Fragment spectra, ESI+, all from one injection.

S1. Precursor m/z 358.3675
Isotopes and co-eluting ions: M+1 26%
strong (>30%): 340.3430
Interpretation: Best ion formula, uncertain: C22H48NO2+. Some main peaks are unassigned, so the spectrum may be mixed. RT 80.6 min. Collision energy 35.

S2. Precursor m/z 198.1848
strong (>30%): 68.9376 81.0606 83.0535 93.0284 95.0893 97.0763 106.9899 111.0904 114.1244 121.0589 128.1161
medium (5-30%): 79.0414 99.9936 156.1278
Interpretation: Best ion formula, uncertain: C12H24NO+. Some main peaks are unassigned, so the spectrum may be mixed. The spectrum may be mixed. RT 80.6 min. Collision energy 35.

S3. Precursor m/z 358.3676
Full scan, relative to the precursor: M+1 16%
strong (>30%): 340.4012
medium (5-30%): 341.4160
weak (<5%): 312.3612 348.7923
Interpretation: Best ion formula, uncertain: C22H48NO2+. Some main peaks are unassigned, so the spectrum may be mixed. RT 81.0 min. Collision energy 35.

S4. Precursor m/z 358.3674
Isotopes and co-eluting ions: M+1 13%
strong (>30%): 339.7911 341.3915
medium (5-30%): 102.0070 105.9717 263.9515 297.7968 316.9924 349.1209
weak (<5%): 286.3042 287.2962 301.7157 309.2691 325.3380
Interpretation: Best ion formula, uncertain: C22H48NO2+. Some main peaks are unassigned, so the spectrum may be mixed. RT 80.2 min. Collision energy 35.

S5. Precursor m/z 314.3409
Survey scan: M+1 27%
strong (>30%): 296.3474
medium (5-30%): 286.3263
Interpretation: Ion formula C20H44NO+; adduct and structure open. This scan alone may not settle the call. Some main peaks are unassigned, so the spectrum may be mixed. RT 80.1 min. Collision energy 35.

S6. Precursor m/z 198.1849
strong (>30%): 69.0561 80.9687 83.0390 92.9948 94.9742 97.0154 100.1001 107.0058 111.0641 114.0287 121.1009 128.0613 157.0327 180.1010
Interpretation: Best ion formula, uncertain: C12H24NO+. Some main peaks are unassigned, so the spectrum may be mixed. RT 81.2 min. Collision energy 35.

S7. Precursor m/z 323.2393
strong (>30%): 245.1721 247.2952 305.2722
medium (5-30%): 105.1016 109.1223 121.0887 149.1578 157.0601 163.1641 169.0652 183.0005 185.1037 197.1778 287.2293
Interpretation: Fragments with one fitting formula: 105.1016 C4H13N2O+. RT 81.0 min. Collision energy 35.

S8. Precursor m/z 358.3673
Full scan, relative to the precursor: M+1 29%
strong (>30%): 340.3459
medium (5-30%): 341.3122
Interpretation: Best ion formula, uncertain: C22H48NO2+. Some main peaks are unassigned, so the spectrum may be mixed. RT 81.1 min. Collision energy 35.

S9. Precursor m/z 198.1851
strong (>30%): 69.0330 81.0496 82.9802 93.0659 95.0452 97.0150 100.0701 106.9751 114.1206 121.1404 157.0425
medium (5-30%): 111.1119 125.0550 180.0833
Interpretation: Best ion formula, uncertain: C12H24NO+. Some main peaks are unassigned, so the spectrum may be mixed. RT 81.3 min. Collision energy 35.

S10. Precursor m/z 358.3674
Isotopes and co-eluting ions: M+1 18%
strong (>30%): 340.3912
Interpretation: Best ion formula, uncertain: C22H48NO2+. Some main peaks are unassigned, so the spectrum may be mixed. RT 79.8 min. Collision energy 35.

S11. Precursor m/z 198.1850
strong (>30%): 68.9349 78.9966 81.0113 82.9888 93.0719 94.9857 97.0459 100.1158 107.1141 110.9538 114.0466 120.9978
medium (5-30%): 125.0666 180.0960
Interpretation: Best ion formula, uncertain: C12H24NO+. Some main peaks are unassigned, so the spectrum may be mixed. The spectrum may be mixed. RT 80.2 min. Collision energy 35.

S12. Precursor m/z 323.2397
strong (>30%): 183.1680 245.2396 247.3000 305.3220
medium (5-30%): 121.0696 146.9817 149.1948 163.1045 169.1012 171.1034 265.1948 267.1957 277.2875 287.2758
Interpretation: No annotation. RT 80.6 min. Collision energy 35.

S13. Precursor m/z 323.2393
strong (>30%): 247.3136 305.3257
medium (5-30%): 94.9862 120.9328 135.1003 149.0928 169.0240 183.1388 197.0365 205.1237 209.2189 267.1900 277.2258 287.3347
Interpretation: No confident match or formula. RT 80.6 min. Collision energy 35.

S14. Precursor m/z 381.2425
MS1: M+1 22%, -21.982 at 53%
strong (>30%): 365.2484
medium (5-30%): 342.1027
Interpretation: Unknown. RT 80.4 min. Collision energy 35.

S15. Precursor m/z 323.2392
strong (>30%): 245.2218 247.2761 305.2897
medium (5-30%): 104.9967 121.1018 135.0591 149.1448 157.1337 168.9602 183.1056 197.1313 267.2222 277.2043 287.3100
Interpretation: Fragments with one fitting formula: 121.1018 C9H13+. RT 80.1 min. Collision energy 35.

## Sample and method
Instrument: LTQ-FT (Thermo Fisher Scientific)
Run details: a blank or control run
Dataset: LC-MS analysis of parsley
